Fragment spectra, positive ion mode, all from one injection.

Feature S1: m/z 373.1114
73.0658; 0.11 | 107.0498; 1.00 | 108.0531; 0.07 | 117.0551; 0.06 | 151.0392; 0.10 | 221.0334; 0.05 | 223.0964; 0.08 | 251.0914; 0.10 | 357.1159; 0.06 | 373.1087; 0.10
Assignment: Small ions: 117.0551 C5H9O3+, 73.0658 C4H9O+. Elutes at 3.4 min.

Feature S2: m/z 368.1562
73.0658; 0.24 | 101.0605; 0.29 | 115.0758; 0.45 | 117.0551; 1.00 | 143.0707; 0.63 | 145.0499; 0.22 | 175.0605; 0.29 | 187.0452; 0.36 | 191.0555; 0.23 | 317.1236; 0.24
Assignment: Small ions: 117.0551 C5H9O3+, 101.0605 C5H9O2+, 73.0658 C4H9O+. Candidate ion formulas, none certain: C14H26NO10+, score 0.38. Elutes at 3.4 min.

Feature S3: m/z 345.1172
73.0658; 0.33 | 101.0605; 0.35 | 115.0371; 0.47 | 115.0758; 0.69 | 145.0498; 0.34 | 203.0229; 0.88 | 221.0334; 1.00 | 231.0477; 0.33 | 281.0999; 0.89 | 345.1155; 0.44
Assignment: Small ions: 101.0605 C5H9O2+, 73.0658 C4H9O+. Elutes at 3.4 min.

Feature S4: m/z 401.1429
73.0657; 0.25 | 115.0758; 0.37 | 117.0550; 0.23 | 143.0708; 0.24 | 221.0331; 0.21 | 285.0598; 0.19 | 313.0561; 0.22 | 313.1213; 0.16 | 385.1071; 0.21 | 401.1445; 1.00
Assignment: Small ions: 117.0550 C5H9O3+, 73.0657 C4H9O+. Elutes at 3.4 min.

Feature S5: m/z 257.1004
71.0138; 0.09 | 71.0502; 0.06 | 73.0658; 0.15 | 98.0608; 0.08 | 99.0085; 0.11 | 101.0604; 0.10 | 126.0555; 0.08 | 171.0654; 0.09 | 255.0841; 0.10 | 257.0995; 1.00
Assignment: Small ions: 101.0604 C5H9O2+, 98.0608 C5H8NO+, 73.0658 C4H9O+, 71.0502 C4H7O+, 71.0138 C3H3O2+. Elutes at 3.4 min.

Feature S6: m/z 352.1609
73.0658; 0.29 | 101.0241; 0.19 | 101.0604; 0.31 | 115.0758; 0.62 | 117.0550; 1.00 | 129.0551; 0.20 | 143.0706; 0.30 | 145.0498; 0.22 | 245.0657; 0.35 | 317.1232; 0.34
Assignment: Small ions: 117.0550 C5H9O3+, 101.0604 C5H9O2+, 101.0241 C4H5O3+, 73.0658 C4H9O+. Elutes at 3.4 min.

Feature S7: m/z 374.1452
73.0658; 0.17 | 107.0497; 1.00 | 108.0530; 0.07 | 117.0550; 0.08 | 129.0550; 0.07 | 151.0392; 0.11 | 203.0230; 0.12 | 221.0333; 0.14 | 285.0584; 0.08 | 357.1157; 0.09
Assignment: Small ions: 117.0550 C5H9O3+, 73.0658 C4H9O+. Candidate ion formulas, none certain: C13H26N3NaO6P+, score 0.24. Elutes at 3.4 min.

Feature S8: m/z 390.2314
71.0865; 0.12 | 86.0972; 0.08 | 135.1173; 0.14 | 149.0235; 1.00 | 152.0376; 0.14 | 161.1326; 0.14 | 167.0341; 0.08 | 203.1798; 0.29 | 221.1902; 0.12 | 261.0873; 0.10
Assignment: Candidate ion formulas, none certain: C19H36NO5S+, score 0.81. The first would be C19H35NO5S as [M+H]+. Under C19H36NO5S+: assigned ions: 221.1902 C15H25O+, 203.1798 C15H23+, 167.0341 C8H7O4+, 161.1326 C12H17+, 152.0376 C4H10NO3S+, 149.0235 C8H5O3+, 135.1173 C10H15+, 86.0972 C5H12N+, 71.0865 C5H11+. Elutes at 3.4 min.

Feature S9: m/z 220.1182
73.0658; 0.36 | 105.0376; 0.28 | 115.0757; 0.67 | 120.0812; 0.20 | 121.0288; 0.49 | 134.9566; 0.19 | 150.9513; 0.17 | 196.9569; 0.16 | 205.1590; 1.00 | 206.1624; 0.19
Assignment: Best ion formula, uncertain: C9H18NO5+. This spectrum alone may not be enough to confirm it. Elutes at 3.4 min.

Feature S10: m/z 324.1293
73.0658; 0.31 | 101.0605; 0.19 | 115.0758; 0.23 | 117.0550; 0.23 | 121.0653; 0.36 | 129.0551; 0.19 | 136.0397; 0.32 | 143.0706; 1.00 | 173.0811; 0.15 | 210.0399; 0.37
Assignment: Small ions: 117.0550 C5H9O3+, 101.0605 C5H9O2+, 73.0658 C4H9O+. Elutes at 3.4 min.

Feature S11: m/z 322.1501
73.0658; 0.37 [C4H9O+] | 101.0605; 0.30 [C5H9O2+] | 115.0758; 0.43 [C6H11O2+] | 117.0550; 0.39 [C5H9O3+] | 129.0552; 0.18 [C6H9O3+] | 143.0706; 1.00 | 145.0498; 0.24 [C6H9O4+] | 159.0655; 0.14 [C7H11O4+] | 173.0811; 0.13 [C8H13O4+] | 187.0605; 0.24 [C8H11O5+]
Assignment: Best ion formula, uncertain: C13H24NO8+. Elutes at 3.5 min.

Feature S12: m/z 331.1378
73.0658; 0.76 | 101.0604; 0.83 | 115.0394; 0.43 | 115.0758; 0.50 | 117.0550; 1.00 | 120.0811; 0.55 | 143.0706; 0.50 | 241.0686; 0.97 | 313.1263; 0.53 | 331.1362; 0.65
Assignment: Small ions: 120.0811 C8H10N+, 117.0550 C5H9O3+, 115.0394 C5H7O3+, 101.0604 C5H9O2+, 73.0658 C4H9O+. Often a marker: 120.0811 (phenylalanine immonium); isomers are possible. Elutes at 3.5 min.

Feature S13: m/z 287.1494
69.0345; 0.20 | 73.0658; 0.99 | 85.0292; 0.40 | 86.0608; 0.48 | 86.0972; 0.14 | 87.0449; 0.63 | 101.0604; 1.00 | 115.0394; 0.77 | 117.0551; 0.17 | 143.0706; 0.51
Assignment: Small ions: 117.0551 C5H9O3+, 115.0394 C5H7O3+, 101.0604 C5H9O2+, 87.0449 C4H7O2+, 86.0972 C5H12N+, 86.0608 C4H8NO+, 85.0292 C4H5O2+, 73.0658 C4H9O+, 69.0345 C4H5O+. Elutes at 3.5 min.

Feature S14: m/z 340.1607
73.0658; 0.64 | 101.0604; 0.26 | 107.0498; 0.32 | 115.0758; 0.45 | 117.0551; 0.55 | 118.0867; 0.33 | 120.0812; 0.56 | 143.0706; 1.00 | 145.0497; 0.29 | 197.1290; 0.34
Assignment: Small ions: 120.0812 C8H10N+, 118.0867 C5H12NO2+, 117.0551 C5H9O3+, 73.0658 C4H9O+. Often a marker: 120.0812 (phenylalanine immonium); isomers are possible. Candidate ion formulas, none certain: C13H26NO9+, score 0.48. Elutes at 3.5 min.

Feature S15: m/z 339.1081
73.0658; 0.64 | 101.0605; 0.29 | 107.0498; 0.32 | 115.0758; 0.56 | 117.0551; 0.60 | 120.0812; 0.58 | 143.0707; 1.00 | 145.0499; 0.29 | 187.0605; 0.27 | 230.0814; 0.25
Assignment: Small ions: 120.0812 C8H10N+, 117.0551 C5H9O3+, 101.0605 C5H9O2+, 73.0658 C4H9O+. Often a marker: 120.0812 (phenylalanine immonium); isomers are possible. Candidate ion formulas, none certain: C17H15N4O4+, score 0.23. Elutes at 3.5 min.

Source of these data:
Source: Fusarium fujikuroi
Acquired on: Q Exactive
This injection: material: culture extract; treatment: conditioned medium of R. solanacearum ΔrmyA mutant (no ralsolamycin); medium: high-nitrogen ICI medium (60 mM NH4NO3)
Dataset: Fusarium
Keywords: Co-Culture 10% ICI 100% ICI
